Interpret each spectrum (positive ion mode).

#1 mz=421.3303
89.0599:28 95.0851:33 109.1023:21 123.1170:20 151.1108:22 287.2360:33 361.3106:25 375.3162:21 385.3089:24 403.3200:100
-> Tentative composition C26H45O4+.

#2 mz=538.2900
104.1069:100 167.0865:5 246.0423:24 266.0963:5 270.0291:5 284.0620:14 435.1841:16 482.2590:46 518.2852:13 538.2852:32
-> Tentative composition C26H46NNaO7P+. This scan alone may not settle the call.

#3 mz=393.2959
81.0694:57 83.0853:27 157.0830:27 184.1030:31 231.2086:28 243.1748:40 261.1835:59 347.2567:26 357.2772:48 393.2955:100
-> Small ions: 83.0853 C6H11+, 81.0694 C6H9+.

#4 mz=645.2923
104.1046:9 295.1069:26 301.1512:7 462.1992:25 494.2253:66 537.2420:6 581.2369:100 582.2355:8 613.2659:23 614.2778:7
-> Tentative composition C35H41N4O8+.
Annotated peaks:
  295.1069: C17H15N2O3+
  462.1992: C23H30N2O8+•
  581.2369: C33H33N4O6+ loss of C2H8O2
  613.2659: C34H37N4O7+ loss of CH4O

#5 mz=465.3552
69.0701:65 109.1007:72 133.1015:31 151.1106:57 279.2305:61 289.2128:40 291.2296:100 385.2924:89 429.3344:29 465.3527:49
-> Losses from the precursor: 2 H2O to 429.3344. Small ions: 109.1007 C8H13+, 69.0701 C5H9+.

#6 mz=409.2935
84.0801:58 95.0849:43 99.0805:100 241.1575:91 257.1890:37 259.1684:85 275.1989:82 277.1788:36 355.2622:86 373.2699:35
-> Losses from the precursor: 3 H2O to 355.2622. Small ions: 99.0805 C6H11O+.

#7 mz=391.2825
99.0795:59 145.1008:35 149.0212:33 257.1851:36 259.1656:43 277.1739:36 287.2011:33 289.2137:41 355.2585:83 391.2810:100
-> Small ions: 145.1008 C11H13+.

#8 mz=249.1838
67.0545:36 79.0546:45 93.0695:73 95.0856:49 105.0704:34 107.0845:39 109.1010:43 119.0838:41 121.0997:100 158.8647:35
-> The ion is C16H25O2+.
Annotated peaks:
  67.0545: C5H7+
  79.0546: C6H7+
  93.0695: C7H9+
  95.0856: C7H11+
  105.0704: C8H9+
  107.0845: C8H11+
  109.1010: C8H13+

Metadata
Source: Homo sapiens
Mass spectrometer: 6545 Q-TOF LC/MS
Data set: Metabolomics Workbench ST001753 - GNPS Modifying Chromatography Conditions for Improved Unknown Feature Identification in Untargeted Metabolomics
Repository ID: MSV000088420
